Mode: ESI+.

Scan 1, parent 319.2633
319.2627 | 999 [precursor] / 287.2364 | 296 [C20H31O+] / 121.0999 | 241 [C9H13+]
235.1699 | 164 / 81.0687 | 142 [C6H9+] / 133.0999 | 130 [C10H13+]
149.0982 | 105 / 269.2249 | 101 [C20H29+] / 135.1178 | 100
288.2388 | 100 / 95.0849 | 97 [C7H11+] / 171.1159 | 97 [C13H15+]
131.0849 | 92 [C10H11+] / 149.1332 | 88 / 245.2274 | 88
105.0689 | 84 [C8H9+] / 107.0858 | 82 [C8H11+] / 147.1158 | 82 [C11H15+]
161.0964 | 81 [C11H13O+] / 161.1316 | 78 [C12H17+] / 93.0684 | 74
191.1817 | 70 / 135.0805 | 64 [C9H11O+] / 137.1344 | 63
203.1437 | 61 / 91.0531 | 60 [C7H7+] / 203.1800 | 58
83.0856 | 57 [C6H11+] / 109.1001 | 57 [C8H13+] / 177.1634 | 56 [C13H21+]
205.1604 | 55 / 119.0847 | 49 [C9H11+] / 123.1179 | 49
249.1859 | 46 / 189.1262 | 41 [C13H17O+] / 217.1569 | 39
-> Tentatively the lipid FA 20:4 methyl ester (C21H34O2, [M+H]+). This scan alone may not settle the call. Elutes at 11.3 min.

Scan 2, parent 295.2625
263.2364 | 999 [C18H31O+] / 245.2256 | 922 [C18H29+] / 95.0849 | 468 [C7H11+]
97.1004 | 451 [C7H13+] / 109.0993 | 420 / 147.1156 | 338 [C11H15+]
83.0843 | 301 [C6H11+] / 135.1168 | 278 [C10H15+] / 149.1322 | 275 [C11H17+]
264.2382 | 267 / 121.0993 | 262 / 119.0839 | 258
123.1160 | 240 [C9H15+] / 246.2308 | 219 / 163.1481 | 206 [C12H19+]
165.1625 | 199 [C12H21+] / 107.0839 | 183 / 189.1643 | 175
133.0996 | 166 / 111.1178 | 151 / 161.1333 | 141
179.1392 | 141 / 295.2615 | 135 [precursor] / 125.1310 | 132
181.1612 | 125 / 139.1079 | 123 / 81.0687 | 120 [C6H9+]
171.1335 | 119 / 165.1290 | 116 / 203.1819 | 112
221.2277 | 112 / 179.1776 | 110 / 93.0696 | 107 [C7H9+]
110.1040 | 100 / 175.1469 | 99 / 97.0627 | 93
-> Ion C19H35O2+, likely [M+H]+ of C19H34O2; structure open. Class: Fatty Acyls. Elutes at 11.5 min.

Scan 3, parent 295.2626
263.2349 | 999 / 95.0849 | 916 [C7H11+] / 245.2256 | 781 [C18H29+]
81.0692 | 666 [C6H9+] / 109.0996 | 508 / 83.0843 | 494 [C6H11+]
133.0999 | 453 [C10H13+] / 135.1162 | 401 [C10H15+] / 295.2651 | 379 [precursor]
121.1006 | 340 [C9H13+] / 123.1167 | 330 [C9H15+] / 147.1172 | 314 [C11H15+]
149.1325 | 308 [C11H17+] / 189.1669 | 304 / 163.1488 | 302
107.0851 | 295 [C8H11+] / 97.1013 | 287 [C7H13+] / 111.1164 | 262 [C8H15+]
161.1309 | 252 / 119.0868 | 236 / 151.1094 | 214
207.1748 | 207 / 97.0649 | 206 [C6H9O+] / 246.2311 | 188
137.1305 | 186 / 165.1265 | 186 [C11H17O+] / 93.0684 | 181
179.1475 | 175 / 137.0973 | 172 / 213.1789 | 165
264.2418 | 163 / 125.0936 | 160 / 175.1436 | 160
179.1807 | 157 / 111.0799 | 144 [C7H11O+] / 79.0547 | 126 [C6H7+]
-> Composition C19H35O2+; not identified further. Class: Fatty Acyls. Elutes at 11.5 min.

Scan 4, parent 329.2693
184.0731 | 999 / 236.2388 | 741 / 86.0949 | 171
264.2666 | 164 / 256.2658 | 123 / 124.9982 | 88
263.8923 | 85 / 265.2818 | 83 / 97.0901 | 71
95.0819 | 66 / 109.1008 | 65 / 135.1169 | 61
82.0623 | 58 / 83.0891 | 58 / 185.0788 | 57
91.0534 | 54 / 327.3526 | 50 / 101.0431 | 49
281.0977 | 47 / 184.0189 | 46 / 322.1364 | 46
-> By mass alone: 109.1008 C8H13+, 91.0534 C7H7+. Elutes at 11.5 min.

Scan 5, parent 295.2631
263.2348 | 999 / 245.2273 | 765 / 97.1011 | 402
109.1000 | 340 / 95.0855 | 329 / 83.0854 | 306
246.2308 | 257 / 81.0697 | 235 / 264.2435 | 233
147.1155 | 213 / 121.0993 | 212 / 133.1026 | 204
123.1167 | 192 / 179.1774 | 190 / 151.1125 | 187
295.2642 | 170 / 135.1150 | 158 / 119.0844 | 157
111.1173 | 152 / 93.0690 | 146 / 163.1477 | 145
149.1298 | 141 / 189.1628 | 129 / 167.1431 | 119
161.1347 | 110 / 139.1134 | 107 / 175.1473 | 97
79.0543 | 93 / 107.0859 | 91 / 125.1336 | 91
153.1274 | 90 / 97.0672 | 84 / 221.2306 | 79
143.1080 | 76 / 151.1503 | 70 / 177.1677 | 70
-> Composition C19H35O2+; not identified further. This scan alone may not settle the call. Elutes at 11.5 min.

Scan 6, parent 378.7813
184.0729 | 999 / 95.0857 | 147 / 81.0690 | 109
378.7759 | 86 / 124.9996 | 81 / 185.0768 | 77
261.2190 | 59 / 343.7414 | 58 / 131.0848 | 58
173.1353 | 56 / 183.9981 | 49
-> By mass alone: 131.0848 C10H11+, 95.0857 C7H11+. Elutes at 11.6 min.

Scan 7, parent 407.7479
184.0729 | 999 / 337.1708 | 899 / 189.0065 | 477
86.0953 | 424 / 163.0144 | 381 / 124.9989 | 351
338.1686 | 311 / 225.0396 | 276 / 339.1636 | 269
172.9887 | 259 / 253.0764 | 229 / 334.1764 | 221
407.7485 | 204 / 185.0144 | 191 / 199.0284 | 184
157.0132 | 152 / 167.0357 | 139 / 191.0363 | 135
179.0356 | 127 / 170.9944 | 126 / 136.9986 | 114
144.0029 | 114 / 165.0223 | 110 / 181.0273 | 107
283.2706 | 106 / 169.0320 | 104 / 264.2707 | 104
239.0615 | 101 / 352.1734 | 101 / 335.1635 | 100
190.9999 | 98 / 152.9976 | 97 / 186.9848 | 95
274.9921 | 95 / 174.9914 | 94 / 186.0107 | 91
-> By mass alone: 157.0132 C6H5O5+. Elutes at 11.6 min.

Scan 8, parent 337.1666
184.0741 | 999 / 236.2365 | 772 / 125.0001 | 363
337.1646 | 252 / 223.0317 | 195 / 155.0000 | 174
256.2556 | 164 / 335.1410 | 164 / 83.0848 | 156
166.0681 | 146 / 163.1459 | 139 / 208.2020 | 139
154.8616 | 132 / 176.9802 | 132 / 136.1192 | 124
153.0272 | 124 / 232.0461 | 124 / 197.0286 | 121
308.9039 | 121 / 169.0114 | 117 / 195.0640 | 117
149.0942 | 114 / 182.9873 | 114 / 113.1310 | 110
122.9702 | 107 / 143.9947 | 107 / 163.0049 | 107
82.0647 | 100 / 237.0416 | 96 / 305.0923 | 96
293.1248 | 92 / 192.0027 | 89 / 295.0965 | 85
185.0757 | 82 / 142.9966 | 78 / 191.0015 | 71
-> By mass alone: 83.0848 C6H11+, 82.0647 C5H8N+. Elutes at 11.6 min.

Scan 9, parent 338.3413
338.3420 | 999 [precursor] / 321.3154 | 174 [C22H41O+] / 303.3055 | 66
83.0847 | 65 [C6H11+] / 97.0997 | 51 / 95.0849 | 49 [C7H11+]
135.1159 | 45 [C10H15+] / 111.1161 | 40 [C8H15+] / 184.1730 | 40
170.1524 | 35 / 149.1315 | 34 [C11H17+] / 212.2042 | 30
240.2297 | 30 / 125.1320 | 28 [C9H17+] / 322.3186 | 27
100.0749 | 26 [C5H10NO+] / 114.0921 | 24 / 191.1823 | 23
304.3059 | 22 / 128.1067 | 22 [C7H14NO+] / 184.0701 | 22
109.1004 | 22 [C8H13+] / 107.0862 | 19 [C8H11+] / 123.1148 | 19
198.1853 | 19 [C12H24NO+] / 254.2493 | 18 / 97.0668 | 18
139.1105 | 17 [C9H15O+] / 296.2971 | 17 / 111.0797 | 16 [C7H11O+]
139.1470 | 15 [C10H19+] / 121.1011 | 14 [C9H13+] / 153.1237 | 13
268.2608 | 13 / 223.2034 | 12 / 156.1389 | 12
-> Probably FA 22:1 amide, C22H43NO, as [M+H]+. This scan alone may not settle the call. Elutes at 11.7 min.

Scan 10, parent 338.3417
338.3425 | 999 [precursor] / 321.3143 | 181 [C22H41O+] / 303.3066 | 88
97.1005 | 81 [C7H13+] / 83.0851 | 57 [C6H11+] / 322.3196 | 50
114.0916 | 47 [C6H12NO+] / 111.1167 | 33 [C8H15+] / 100.0752 | 32 [C5H10NO+]
97.0636 | 31 [C6H9O+] / 149.1313 | 29 [C11H17+] / 85.1004 | 28 [C6H13+]
81.0692 | 28 [C6H9+] / 95.0844 | 28 [C7H11+] / 121.1025 | 27
125.1311 | 26 [C9H17+] / 135.1155 | 25 [C10H15+] / 128.1073 | 23 [C7H14NO+]
304.3071 | 23 / 109.1027 | 23 / 240.2343 | 23
198.1860 | 22 / 268.2631 | 22 [C17H34NO+] / 184.1687 | 19 [C11H22NO+]
125.0944 | 19 / 254.2478 | 19 [C16H32NO+] / 123.1160 | 19 [C9H15+]
156.1387 | 19 [C9H18NO+] / 139.1481 | 18 [C10H19+] / 142.1217 | 18 [C8H16NO+]
282.2756 | 18 / 184.0746 | 17 / 296.2945 | 16 [C19H38NO+]
191.1752 | 16 / 107.0837 | 15 / 233.2263 | 15
-> Tentatively the lipid FA 22:1 amide (C22H43NO, [M+H]+). Elutes at 11.7 min.

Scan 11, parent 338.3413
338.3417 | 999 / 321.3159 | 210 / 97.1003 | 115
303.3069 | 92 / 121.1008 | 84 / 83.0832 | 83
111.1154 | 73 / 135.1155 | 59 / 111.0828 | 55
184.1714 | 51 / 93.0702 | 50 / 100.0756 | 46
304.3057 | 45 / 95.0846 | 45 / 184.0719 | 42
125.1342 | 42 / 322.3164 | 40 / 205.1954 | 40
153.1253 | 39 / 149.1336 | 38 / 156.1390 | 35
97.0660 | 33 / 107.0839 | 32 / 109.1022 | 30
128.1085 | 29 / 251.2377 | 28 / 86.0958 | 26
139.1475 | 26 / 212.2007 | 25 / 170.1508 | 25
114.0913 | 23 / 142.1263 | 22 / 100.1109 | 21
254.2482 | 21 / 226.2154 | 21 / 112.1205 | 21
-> Composition C22H44NO+; not identified further. Elutes at 11.8 min.

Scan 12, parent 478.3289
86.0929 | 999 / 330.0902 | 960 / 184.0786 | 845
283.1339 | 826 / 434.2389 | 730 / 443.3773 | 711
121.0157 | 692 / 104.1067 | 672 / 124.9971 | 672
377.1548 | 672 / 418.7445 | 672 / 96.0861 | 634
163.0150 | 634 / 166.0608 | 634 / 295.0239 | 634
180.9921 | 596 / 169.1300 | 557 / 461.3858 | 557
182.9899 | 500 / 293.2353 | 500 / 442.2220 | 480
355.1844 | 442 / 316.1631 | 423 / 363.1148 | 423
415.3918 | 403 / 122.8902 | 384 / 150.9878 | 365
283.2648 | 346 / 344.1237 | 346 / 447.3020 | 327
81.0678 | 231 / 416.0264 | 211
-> Best ion formula, uncertain: C24H49NO6P+. Elutes at 11.8 min.

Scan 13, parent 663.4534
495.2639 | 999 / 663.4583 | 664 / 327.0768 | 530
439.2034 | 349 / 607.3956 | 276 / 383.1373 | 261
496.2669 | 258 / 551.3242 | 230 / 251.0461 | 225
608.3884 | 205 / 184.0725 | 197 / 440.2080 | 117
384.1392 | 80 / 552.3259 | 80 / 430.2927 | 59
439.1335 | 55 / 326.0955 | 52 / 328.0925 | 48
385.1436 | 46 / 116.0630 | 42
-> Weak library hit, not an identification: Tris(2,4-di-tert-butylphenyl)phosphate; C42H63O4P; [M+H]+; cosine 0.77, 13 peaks. Elutes at 11.9 min.

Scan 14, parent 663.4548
495.2687 | 999 / 663.4531 | 943 [precursor] / 439.2012 | 633 [C26H32O4P+]
607.3892 | 554 [C38H56O4P+] / 327.0767 | 492 [C18H16O4P+] / 383.1403 | 466 [C22H24O4P+]
551.3303 | 397 / 496.2708 | 340 / 552.3300 | 251
184.0744 | 199 / 328.0815 | 167 / 608.3972 | 163 [C38H57O4P+•]
440.2040 | 154 / 251.0455 | 141 [C12H12O4P+] / 497.2661 | 93
554.3550 | 85 / 553.3388 | 81 / 307.1071 | 76
387.1889 | 72 / 384.1415 | 68 / 443.1143 | 64
609.3964 | 63 / 549.4293 | 59 / 228.0885 | 55
325.1297 | 54 / 447.2100 | 52 / 308.2193 | 48
147.0644 | 47 / 439.2800 | 47 / 648.1115 | 46
533.6362 | 44 / 207.9819 | 42 / 349.2739 | 42
616.2598 | 42 / 308.1374 | 40
-> [M+H]+ of C42H63O4P; best candidate, uncertain: Tris(2,4-di-tert-butylphenyl)phosphate, CC(C)(C)c1ccc(OP(=O)(Oc2ccc(C(C)(C)C)cc2C(C)(C)C)Oc2ccc(C(C)(C)C)cc2C(C)(C)C)c(C(C)(C)C)c1. Class: Organic phosphoric acids and derivatives. Elutes at 11.9 min.
Candidates for C42H63O4P [M+H]+, with the chance of each: Tris(2,4-di-tert-butylphenyl)phosphate, CC(C)(C)c1ccc(OP(=O)(Oc2ccc(C(C)(C)C)cc2C(C)(C)C)Oc2ccc(C(C)(C)C)cc2C(C)(C)C)c(C(C)(C)C)c1: 0.55; other: 0.45

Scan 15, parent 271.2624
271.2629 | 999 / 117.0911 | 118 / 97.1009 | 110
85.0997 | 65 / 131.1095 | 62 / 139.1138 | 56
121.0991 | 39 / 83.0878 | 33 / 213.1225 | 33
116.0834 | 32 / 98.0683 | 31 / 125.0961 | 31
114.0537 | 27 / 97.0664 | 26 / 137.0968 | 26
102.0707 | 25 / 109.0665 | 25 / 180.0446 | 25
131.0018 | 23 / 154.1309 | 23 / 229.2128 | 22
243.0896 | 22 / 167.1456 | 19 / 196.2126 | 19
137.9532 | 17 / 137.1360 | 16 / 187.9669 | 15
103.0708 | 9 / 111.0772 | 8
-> Ion C17H35O2+, likely [M+H]+ of C17H34O2; structure open. Elutes at 11.9 min.

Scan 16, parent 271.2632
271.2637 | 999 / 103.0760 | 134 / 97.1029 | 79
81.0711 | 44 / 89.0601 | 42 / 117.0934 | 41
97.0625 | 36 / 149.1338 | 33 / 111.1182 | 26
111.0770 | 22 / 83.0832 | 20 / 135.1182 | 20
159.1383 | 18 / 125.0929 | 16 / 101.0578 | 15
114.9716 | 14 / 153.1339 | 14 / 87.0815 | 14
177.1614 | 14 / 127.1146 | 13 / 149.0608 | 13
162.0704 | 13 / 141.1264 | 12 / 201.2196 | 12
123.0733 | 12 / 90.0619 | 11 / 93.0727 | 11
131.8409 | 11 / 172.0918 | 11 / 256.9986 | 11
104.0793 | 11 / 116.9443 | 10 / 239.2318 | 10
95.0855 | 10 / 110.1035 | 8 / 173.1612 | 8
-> [M+H]+ of C17H34O2; probably Methyl hexadecanoate, CCCCCCCCCCCCCCCC(=O)OC or a near isomer. Elutes at 12.0 min.

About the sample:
Organism: Homo sapiens
Acquired on: maXis 4G
Study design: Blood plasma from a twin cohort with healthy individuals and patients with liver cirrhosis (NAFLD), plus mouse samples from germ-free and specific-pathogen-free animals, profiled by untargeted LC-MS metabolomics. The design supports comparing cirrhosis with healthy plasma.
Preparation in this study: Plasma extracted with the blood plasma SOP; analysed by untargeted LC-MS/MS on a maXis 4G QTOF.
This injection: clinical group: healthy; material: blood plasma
Dataset: Nobel twin study blood plasma
Tags: blood, serum, twins, NAFLD, Cirrhosis
Repository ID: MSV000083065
